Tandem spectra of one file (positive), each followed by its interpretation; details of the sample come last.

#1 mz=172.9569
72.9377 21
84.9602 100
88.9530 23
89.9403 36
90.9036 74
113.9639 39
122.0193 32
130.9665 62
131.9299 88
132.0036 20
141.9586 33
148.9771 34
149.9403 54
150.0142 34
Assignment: Likely inorganic or metal-containing ion. tR 6.1 min.

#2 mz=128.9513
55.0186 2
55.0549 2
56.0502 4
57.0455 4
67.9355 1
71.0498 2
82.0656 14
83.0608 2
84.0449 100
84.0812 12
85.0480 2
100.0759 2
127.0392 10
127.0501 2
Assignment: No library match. No formula scored well. tR 6.1 min.

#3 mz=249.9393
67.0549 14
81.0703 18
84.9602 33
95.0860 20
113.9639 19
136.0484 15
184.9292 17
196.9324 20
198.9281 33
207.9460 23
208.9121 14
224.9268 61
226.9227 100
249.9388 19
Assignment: Likely inorganic or metal-containing ion. tR 6.2 min.

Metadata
Sample origin: Mus musculus
Instrument: Q Exactive Plus
Study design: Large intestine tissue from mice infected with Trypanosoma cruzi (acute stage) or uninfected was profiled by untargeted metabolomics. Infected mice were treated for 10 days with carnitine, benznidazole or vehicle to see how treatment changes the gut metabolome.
Run details: time: 10 days of treatment; health: acute Chagas disease (T. cruzi infected); intestine segment position: C; treatment: carnitine; material: large intestine tissue
Data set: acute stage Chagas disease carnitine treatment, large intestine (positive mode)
